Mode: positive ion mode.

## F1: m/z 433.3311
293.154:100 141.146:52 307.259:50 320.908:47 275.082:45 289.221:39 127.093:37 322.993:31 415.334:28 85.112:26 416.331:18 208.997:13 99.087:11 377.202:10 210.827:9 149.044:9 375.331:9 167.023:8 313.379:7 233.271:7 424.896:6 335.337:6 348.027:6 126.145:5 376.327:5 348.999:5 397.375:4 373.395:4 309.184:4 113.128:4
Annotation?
Best ion formula, uncertain: C27H45O4+. This scan alone may not settle the call. Much of the strong signal is not assigned to this ion. Observed at 40.3 min.

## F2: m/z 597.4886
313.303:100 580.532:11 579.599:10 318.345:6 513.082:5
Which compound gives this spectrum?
Best ion formula, uncertain: C39H65O4+. This scan alone may not settle the call. Much of the strong signal is not assigned to this ion. Observed at 40.4 min.

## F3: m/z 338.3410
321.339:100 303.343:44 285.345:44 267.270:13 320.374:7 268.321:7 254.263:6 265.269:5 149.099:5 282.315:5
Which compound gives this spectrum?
Best ion formula, uncertain: C22H44NO+. Observed at 40.8 min.

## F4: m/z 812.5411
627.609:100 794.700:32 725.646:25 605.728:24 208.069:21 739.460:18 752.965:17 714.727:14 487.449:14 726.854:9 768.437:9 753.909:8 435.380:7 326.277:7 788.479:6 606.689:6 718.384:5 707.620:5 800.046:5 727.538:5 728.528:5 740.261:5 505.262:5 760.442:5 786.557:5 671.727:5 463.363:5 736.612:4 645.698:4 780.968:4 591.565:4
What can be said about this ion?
Peaks explained: 627.609 C43H79O2+, 487.449 C33H59O2+, 463.363 C25H51O7+. Best ion formula, uncertain: C44H79NO10P+. Observed at 41.0 min.

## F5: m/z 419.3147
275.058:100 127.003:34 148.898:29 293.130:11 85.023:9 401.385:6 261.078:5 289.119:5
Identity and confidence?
The ion is C26H43O4+. This scan alone may not settle the call. Much of the strong signal is not assigned to this ion. Observed at 41.0 min.

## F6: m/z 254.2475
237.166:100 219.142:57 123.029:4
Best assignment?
The ion is C16H32NO+. This scan alone may not settle the call. Much of the strong signal is not assigned to this ion. Observed at 41.1 min.

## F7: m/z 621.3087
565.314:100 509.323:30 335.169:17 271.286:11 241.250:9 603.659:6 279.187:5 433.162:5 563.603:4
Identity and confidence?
The ion is C33H51O7P2+. This scan alone may not settle the call. Much of the strong signal is not assigned to this ion. Observed at 41.1 min.

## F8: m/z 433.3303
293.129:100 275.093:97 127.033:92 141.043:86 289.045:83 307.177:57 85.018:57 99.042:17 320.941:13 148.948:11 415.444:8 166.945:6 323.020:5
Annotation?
Best ion formula, uncertain: C27H45O4+. This scan alone may not settle the call. Much of the strong signal is not assigned to this ion. Observed at 41.2 min.

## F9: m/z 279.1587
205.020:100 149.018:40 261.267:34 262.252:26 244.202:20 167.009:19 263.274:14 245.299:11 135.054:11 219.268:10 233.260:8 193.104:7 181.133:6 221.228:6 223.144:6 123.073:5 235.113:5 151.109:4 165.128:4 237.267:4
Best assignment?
The ion is C16H23O4+. This scan alone may not settle the call. Much of the strong signal is not assigned to this ion. Observed at 41.3 min.

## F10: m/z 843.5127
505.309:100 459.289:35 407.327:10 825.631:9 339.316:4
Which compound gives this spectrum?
Best ion formula, uncertain: C46H77NaO10P+. Observed at 41.3 min.

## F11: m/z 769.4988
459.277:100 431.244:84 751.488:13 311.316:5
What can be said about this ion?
Mass differences fit H2O to 751.488. Best ion formula, uncertain: C40H75NaO10P+. This ion alone may not settle the call. Much of the strong signal is not assigned to this ion. Observed at 41.4 min.

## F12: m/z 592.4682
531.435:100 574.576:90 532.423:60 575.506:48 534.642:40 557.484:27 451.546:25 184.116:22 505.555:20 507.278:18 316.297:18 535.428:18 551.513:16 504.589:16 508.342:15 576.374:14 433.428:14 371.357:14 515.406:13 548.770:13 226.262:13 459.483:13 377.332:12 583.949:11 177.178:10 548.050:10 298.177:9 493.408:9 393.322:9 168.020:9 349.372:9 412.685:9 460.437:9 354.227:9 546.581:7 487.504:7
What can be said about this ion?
The ion is C32H67NO6P+. This scan alone may not settle the call. Observed at 41.5 min.

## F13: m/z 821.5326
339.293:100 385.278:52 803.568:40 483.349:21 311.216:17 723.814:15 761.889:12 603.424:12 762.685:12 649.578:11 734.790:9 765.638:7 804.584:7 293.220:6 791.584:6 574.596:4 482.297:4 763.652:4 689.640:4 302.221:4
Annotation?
Best ion formula, uncertain: C46H78O10P+. This scan alone may not settle the call. Observed at 41.5 min.

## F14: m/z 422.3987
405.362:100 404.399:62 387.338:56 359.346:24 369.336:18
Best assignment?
Best ion formula, uncertain: C27H52NO2+. This scan alone may not settle the call. Much of the strong signal is not assigned to this ion. Observed at 41.6 min.

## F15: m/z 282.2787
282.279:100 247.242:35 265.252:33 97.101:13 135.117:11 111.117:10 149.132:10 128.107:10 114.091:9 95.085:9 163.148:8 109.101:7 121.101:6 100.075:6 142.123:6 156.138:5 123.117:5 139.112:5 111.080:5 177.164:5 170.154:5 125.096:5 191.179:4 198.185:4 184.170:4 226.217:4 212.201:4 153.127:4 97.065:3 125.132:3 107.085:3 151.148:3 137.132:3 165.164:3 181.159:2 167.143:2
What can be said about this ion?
Mass differences fit NH3 to 265.252, H2O + NH3 to 247.242, C4H8 to 226.217. Tentatively the lipid FA 18:1 amide (C18H35NO, [M+H]+). Observed at 41.7 min.

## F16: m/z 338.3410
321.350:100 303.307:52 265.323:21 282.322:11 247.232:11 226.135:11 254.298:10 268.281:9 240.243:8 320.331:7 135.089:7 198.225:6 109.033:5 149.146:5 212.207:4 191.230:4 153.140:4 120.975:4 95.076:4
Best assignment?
Best ion formula, uncertain: C22H44NO+. This scan alone may not settle the call. Observed at 41.8 min.

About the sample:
Sample origin: Homo sapiens
Mass spectrometer: LTQ Orbitrap Velos
Treatment: MERS-CoV delta35 mutant infection
Method: lipidomics, positive mode
Material: Calu-3 2B4 cells
Time: 12 hours
Dataset: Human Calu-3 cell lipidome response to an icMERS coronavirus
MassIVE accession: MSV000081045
